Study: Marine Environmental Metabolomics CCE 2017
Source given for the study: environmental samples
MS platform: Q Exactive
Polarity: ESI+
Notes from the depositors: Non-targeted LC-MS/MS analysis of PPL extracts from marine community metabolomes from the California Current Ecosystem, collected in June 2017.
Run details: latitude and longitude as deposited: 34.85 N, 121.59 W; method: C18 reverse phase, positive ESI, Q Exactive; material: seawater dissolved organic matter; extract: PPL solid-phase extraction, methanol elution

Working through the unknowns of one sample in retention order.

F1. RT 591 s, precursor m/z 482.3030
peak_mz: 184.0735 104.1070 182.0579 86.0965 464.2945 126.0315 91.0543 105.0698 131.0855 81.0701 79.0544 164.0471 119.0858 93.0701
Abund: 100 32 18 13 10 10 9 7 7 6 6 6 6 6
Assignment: Tentative formulas, best first: C26H45NO5P+ (score 0.57, explains 100%). The first would be C26H44NO5P as [M+H]+. Assuming C26H45NO5P+: peaks explained: 464.2945 C26H43NO4P+, 184.0735 C5H15NO4P+, 182.0579 C5H13NO4P+, 164.0471 C5H11NO3P+, 131.0855 C10H11+, 126.0315 C2H9NO3P+, 119.0858 C9H11+, 105.0698 C8H9+, 104.1070 C5H14NO+, 93.0701 C7H9+, 91.0543 C7H7+, 86.0965 C5H12N+, 81.0701 C6H9+, 79.0544 C6H7+.

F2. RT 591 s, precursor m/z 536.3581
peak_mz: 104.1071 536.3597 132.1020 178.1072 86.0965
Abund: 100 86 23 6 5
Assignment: Tentative formulas, best first: C30H50NO7+ (score 0.83, explains 95%). The first would be C30H49NO7 as [M+H]+. Assuming C30H50NO7+: main product ions: 178.1072 C7H16NO4+, 132.1020 C6H14NO2+, 104.1071 C5H14NO+, 86.0965 C5H12N+.

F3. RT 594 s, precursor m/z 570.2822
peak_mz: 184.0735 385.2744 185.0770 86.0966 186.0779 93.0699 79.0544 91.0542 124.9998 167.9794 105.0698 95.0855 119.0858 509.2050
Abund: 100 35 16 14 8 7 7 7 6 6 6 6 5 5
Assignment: Probably LPS 22:6, C28H44NO9P, as [M+H]+. A better scan would help confirm this.
Assigned peaks: 79.0544 C6H7+ | 86.0966 C5H12N+ | 91.0542 C7H7+ | 93.0699 C7H9+ | 95.0855 C7H11+ | 105.0698 C8H9+ | 119.0858 C9H11+ | 124.9998 C2H6O4P+ | 184.0735 C5H15NO4P+ | 385.2744 C25H37O3+ (loss of C3H8NO6P)

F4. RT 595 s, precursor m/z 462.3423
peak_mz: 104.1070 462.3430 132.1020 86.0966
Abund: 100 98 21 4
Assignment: [M+H]+ of C24H47NO7; a weak lead is LDGCC 14:0, CCCCCCCCCCCCCC(=O)OCC(O)COC(OCC[N+](C)(C)C)C(=O)[O-] or something close to it.
Ranked candidates for C24H47NO7 [M+H]+: LDGCC 14:0, CCCCCCCCCCCCCC(=O)OCC(O)COC(OCC[N+](C)(C)C)C(=O)[O-], p=0.63 | something else, p=0.37
Assigned peaks: 86.0966 C5H12N+ | 104.1070 C5H14NO+ | 132.1020 C6H14NO2+ | 462.3430 C24H48NO7+ (precursor)

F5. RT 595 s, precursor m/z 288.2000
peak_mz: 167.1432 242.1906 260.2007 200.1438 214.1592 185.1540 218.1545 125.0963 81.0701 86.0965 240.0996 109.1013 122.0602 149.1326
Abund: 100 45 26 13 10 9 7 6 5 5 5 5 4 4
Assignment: By mass alone: 167.1432 C11H19O+, 125.0963 C8H13O+, 81.0701 C6H9+.

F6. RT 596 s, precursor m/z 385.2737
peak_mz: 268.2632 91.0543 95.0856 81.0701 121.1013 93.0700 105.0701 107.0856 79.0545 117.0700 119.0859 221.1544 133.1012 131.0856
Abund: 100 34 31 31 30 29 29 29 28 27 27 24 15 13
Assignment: Tentative composition C25H37O3+.
Assigned peaks: 79.0545 C6H7+ | 81.0701 C6H9+ | 91.0543 C7H7+ | 93.0700 C7H9+ | 95.0856 C7H11+ | 105.0701 C8H9+ | 107.0856 C8H11+ | 117.0700 C9H9+ | 119.0859 C9H11+ | 121.1013 C9H13+ | 131.0856 C10H11+ | 133.1012 C10H13+ | 221.1544 C14H21O2+ (loss of C11H16O)

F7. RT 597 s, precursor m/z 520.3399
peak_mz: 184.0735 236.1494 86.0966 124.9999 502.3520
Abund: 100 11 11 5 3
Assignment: Probably LPC 18:2, C26H50NO7P, as [M+H]+.
Assigned peaks: 86.0966 C5H12N+ | 124.9999 C2H6O4P+ | 184.0735 C5H15NO4P+

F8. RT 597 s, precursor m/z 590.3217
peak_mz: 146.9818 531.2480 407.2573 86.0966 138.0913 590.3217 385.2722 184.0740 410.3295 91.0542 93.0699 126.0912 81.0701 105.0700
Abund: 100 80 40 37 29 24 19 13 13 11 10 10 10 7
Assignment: A weak lead: LPC 22:6, C30H50NO7P, [M+Na]+.
Assigned peaks: 81.0701 C6H9+ | 86.0966 C5H12N+ | 91.0542 C7H7+ | 93.0699 C7H9+ | 105.0700 C8H9+ | 126.0912 C7H12NO+ | 138.0913 C8H12NO+ | 146.9818 C2H5NaO4P+ | 531.2480 C27H41NaO7P+ (loss of C3H9N) | 590.3217 C30H50NNaO7P+ (precursor)

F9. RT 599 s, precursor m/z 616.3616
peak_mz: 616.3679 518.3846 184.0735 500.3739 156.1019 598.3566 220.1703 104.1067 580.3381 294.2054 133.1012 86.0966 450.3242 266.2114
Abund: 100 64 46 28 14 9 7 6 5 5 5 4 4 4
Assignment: Precursor loses H3PO4 to 518.3846. By mass alone: 156.1019 C8H14NO2+, 133.1012 C10H13+, 104.1067 C5H14NO+, 86.0966 C5H12N+.

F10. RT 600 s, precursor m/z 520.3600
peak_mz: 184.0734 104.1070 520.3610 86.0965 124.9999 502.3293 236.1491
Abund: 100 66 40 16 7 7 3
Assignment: By mass alone: 104.1070 C5H14NO+, 86.0965 C5H12N+. Often a marker: 104.1070 (choline); isomers are possible. Tentative formulas, best first: C28H51NNaO6+ (score 0.21, explains 92%).

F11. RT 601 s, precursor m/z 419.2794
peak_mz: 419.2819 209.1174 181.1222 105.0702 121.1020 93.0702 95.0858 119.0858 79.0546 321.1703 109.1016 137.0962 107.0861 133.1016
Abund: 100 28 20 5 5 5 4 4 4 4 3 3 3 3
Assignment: By mass alone: 137.0962 C9H13O+, 133.1016 C10H13+, 119.0858 C9H11+, 109.1016 C8H13+, 107.0861 C8H11+, 105.0702 C8H9+, 95.0858 C7H11+, 93.0702 C7H9+, 79.0546 C6H7+.

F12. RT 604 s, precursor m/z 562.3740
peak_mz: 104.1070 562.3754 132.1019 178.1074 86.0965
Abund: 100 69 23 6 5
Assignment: [M+H]+ of C32H51NO7; a weak lead is LDGCC 22:6, CCC=CCC=CCC=CCC=CCC=CCC=CCCC(=O)OCC(O)COC(OCC[N+](C)(C)C)C(=O)[O-] or something close to it. Class: Glycerolipids.
Ranked candidates for C32H51NO7 [M+H]+: LDGCC 22:6, CCC=CCC=CCC=CCC=CCC=CCC=CCCC(=O)OCC(O)COC(OCC[N+](C)(C)C)C(=O)[O-], p=0.66 | CCC=CCC=CCC=CCC=CCC=CCC=CCCC(=O)OC(CO)COC(OCC[N+](C)(C)C)C(=O)[O-] (in silico), p=0.03 | something else, p=0.31
Assigned peaks: 86.0965 C5H12N+ | 104.1070 C5H14NO+ | 132.1019 C6H14NO2+ | 178.1074 C7H16NO4+ | 562.3754 C32H52NO7+ (precursor)

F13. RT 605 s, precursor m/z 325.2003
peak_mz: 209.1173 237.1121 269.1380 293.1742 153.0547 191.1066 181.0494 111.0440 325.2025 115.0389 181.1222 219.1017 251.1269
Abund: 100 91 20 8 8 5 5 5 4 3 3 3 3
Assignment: Likely formula C18H28O5 ([M+H]+, ion C18H29O5+).
Assigned peaks: 111.0440 C6H7O2+ | 153.0547 C8H9O3+ (loss of C10H20O2) | 181.0494 C9H9O4+ (loss of C9H20O) | 191.1066 C12H15O2+ (loss of C6H14O3) | 209.1173 C12H17O3+ (loss of C6H12O2) | 237.1121 C13H17O4+ (loss of C5H12O) | 269.1380 C14H21O5+ (loss of C4H8) | 293.1742 C17H25O4+ (loss of CH4O) | 325.2025 C18H29O5+ (precursor)

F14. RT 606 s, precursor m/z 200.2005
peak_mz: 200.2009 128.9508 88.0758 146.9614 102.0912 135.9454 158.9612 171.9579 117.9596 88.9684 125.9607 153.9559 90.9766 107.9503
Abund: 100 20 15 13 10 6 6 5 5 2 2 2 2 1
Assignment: Tentative composition C12H26NO+.

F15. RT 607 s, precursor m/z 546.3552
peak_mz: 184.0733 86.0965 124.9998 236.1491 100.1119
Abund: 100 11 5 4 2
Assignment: Likely formula C28H52NO7P ([M+H]+, ion C28H53NO7P+). Class: Glycerophospholipids.
Assigned peaks: 86.0965 C5H12N+ | 124.9998 C2H6O4P+ | 184.0733 C5H15NO4P+

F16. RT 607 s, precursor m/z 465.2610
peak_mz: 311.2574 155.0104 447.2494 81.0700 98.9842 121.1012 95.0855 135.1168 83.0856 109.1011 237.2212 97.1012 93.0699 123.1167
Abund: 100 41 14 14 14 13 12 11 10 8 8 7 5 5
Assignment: Tentative composition C22H42O8P+.
Assigned peaks: 81.0700 C6H9+ | 83.0856 C6H11+ | 93.0699 C7H9+ | 95.0855 C7H11+ | 97.1012 C7H13+ | 98.9842 H4O4P+ | 109.1011 C8H13+ | 121.1012 C9H13+ | 123.1167 C9H15+ | 135.1168 C10H15+ | 155.0104 C3H8O5P+ | 237.2212 C16H29O+ | 311.2574 C19H35O3+ (loss of C3H7O5P) | 447.2494 C22H40O7P+ (loss of H2O)

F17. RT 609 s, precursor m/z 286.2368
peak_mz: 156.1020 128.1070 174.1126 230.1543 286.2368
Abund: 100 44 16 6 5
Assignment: Likely formula C16H31NO3 ([M+H]+, ion C16H32NO3+).
Assigned peaks: 128.1070 C7H14NO+ (loss of C9H18O2) | 156.1020 C8H14NO2+ (loss of C8H18O) | 174.1126 C8H16NO3+ (loss of C8H16) | 286.2368 C16H32NO3+ (precursor)

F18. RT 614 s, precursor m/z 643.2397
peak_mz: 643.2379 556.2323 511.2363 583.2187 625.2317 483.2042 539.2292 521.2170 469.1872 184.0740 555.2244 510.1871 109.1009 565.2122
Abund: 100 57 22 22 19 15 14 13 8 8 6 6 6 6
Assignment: Tentative composition C34H35N4O9+.
Assigned peaks: 109.1009 C8H13+ | 510.1871 C26H28N3O8+ (loss of C8H7NO) | 555.2244 C31H31N4O6+ (loss of C3H4O3) | 556.2323 C33H34NO7+ (loss of CHN3O2) | 583.2187 C32H31N4O7+ (loss of C2H4O2) | 625.2317 C34H33N4O8+ (loss of H2O) | 643.2379 C34H35N4O9+ (precursor)

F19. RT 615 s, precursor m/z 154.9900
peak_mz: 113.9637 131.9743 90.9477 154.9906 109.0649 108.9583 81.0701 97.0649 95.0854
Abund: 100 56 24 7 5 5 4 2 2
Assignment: Likely iron adduct ion: FeC4H7N2O+.

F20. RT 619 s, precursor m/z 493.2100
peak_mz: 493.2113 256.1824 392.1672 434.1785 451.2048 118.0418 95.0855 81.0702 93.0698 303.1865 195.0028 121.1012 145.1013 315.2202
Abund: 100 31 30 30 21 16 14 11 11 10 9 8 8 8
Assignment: By mass alone: 121.1012 C9H13+, 95.0855 C7H11+, 93.0698 C7H9+, 81.0702 C6H9+.

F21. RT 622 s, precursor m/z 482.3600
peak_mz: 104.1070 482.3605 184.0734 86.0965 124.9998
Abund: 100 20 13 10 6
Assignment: Probably LPC O-16:0, C24H52NO6P, as [M+H]+.
Assigned peaks: 86.0965 C5H12N+ | 104.1070 C5H14NO+ | 124.9998 C2H6O4P+ | 184.0734 C5H15NO4P+ | 482.3605 C24H53NO6P+ (precursor)

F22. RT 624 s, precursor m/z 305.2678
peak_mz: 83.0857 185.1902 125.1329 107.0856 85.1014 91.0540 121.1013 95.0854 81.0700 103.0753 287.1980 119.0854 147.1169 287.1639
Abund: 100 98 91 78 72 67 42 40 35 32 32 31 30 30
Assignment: By mass alone: 103.0753 C5H11O2+, 95.0854 C7H11+, 91.0540 C7H7+, 85.1014 C6H13+, 83.0857 C6H11+, 81.0700 C6H9+. Often a marker: 91.0540 (benzyl or tropylium); isomers are possible. Tentative formulas, best first: C17H37O4+ (score 0.28, explains 76%).

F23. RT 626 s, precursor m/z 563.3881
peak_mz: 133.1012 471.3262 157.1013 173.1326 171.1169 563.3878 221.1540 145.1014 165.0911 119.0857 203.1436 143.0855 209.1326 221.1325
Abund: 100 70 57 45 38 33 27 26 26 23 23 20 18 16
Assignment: Likely formula C40H50O2 ([M+H]+, ion C40H51O2+). Class: Prenol lipids.
Assigned peaks: 119.0857 C9H11+ | 133.1012 C10H13+ | 143.0855 C11H11+ | 157.1013 C12H13+ | 165.0911 C10H13O2+ | 171.1169 C13H15+ | 173.1326 C13H17+ | 203.1436 C14H19O+ | 209.1326 C16H17+ | 221.1325 C17H17+ | 221.1540 C14H21O2+ | 471.3262 C33H43O2+ (loss of C7H8) | 563.3878 C40H51O2+ (precursor)

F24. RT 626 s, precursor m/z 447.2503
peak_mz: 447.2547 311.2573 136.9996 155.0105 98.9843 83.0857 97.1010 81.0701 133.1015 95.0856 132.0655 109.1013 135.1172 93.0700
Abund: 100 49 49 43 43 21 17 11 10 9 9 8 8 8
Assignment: By mass alone: 135.1172 C10H15+, 133.1015 C10H13+, 132.0655 C5H10NO3+, 109.1013 C8H13+, 97.1010 C7H13+, 95.0856 C7H11+, 93.0700 C7H9+, 83.0857 C6H11+, 81.0701 C6H9+. Tentative formulas, best first: C22H40O7P+ (score 0.34, explains 89%).

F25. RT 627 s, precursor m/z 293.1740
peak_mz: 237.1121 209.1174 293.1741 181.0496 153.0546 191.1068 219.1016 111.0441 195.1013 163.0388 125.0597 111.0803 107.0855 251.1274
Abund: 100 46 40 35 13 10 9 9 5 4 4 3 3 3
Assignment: Likely formula C17H24O4 ([M+H]+, ion C17H25O4+).
Assigned peaks: 111.0441 C6H7O2+ (loss of C11H18O2) | 153.0546 C8H9O3+ (loss of C9H16O) | 163.0388 C9H7O3+ (loss of C8H18O) | 181.0496 C9H9O4+ (loss of C8H16) | 191.1068 C12H15O2+ (loss of C5H10O2) | 195.1013 C11H15O3+ (loss of C6H10O) | 209.1174 C12H17O3+ (loss of C5H8O) | 219.1016 C13H15O3+ (loss of C4H10O) | 237.1121 C13H17O4+ (loss of C4H8) | 293.1741 C17H25O4+ (precursor)

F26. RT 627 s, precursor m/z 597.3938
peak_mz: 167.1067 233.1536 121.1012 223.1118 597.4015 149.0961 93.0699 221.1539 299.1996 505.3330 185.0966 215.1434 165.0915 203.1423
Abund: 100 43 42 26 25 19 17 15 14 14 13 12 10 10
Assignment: Tentative composition C40H53O4+. Class: Prenol lipids.
Assigned peaks: 93.0699 C7H9+ | 121.1012 C9H13+ | 149.0961 C10H13O+ | 165.0915 C10H13O2+ | 167.1067 C10H15O2+ | 185.0966 C13H13O+ | 203.1423 C14H19O+ | 215.1434 C15H19O+ | 221.1539 C14H21O2+ | 223.1118 C16H15O+ | 233.1536 C15H21O2+ | 299.1996 C20H27O2+ | 505.3330 C33H45O4+ (loss of C7H8)

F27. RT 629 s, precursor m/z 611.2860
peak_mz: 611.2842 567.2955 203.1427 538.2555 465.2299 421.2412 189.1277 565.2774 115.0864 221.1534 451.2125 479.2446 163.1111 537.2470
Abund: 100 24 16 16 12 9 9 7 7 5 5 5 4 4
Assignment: Likely formula C35H38N4O6 ([M+H]+, ion C35H39N4O6+). Class: Tetrapyrroles and derivatives.
Assigned peaks: 115.0864 C5H11N2O+ | 163.1111 C11H15O+ | 189.1277 C13H17O+ | 203.1427 C14H19O+ | 221.1534 C14H21O2+ | 421.2412 C30H31NO+• | 479.2446 C30H31N4O2+ (loss of C5H8O4) | 538.2555 C32H34N4O4+• | 567.2955 C34H39N4O4+ (loss of CO2) | 611.2842 C35H39N4O6+ (precursor)

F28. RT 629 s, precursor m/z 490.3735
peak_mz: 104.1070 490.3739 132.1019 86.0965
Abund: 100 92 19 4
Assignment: Likely LDGCC 16:0, CCCCCCCCCCCCCCCC(=O)OCC(O)COC(OCC[N+](C)(C)C)C(=O)[O-] or a close isomer (C26H51NO7, [M+H]+).
Ranked candidates for C26H51NO7 [M+H]+: LDGCC 16:0, CCCCCCCCCCCCCCCC(=O)OCC(O)COC(OCC[N+](C)(C)C)C(=O)[O-], p=0.84 | something else, p=0.16
Assigned peaks: 104.1070 C5H14NO+ | 132.1019 C6H14NO2+ | 490.3739 C26H52NO7+ (precursor)

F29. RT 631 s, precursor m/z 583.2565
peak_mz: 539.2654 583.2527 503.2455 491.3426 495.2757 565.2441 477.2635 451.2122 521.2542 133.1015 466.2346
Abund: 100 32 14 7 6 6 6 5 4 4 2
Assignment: Tentative composition C33H35N4O6+.
Assigned peaks: 477.2635 C31H33N4O+ (loss of C2H2O5) | 495.2757 C31H35N4O2+ (loss of C2O4) | 503.2455 C32H31N4O2+ (loss of CH4O4) | 521.2542 C32H33N4O3+ (loss of CH2O3) | 539.2654 C32H35N4O4+ (loss of CO2) | 565.2441 C33H33N4O5+ (loss of H2O) | 583.2527 C33H35N4O6+ (precursor)
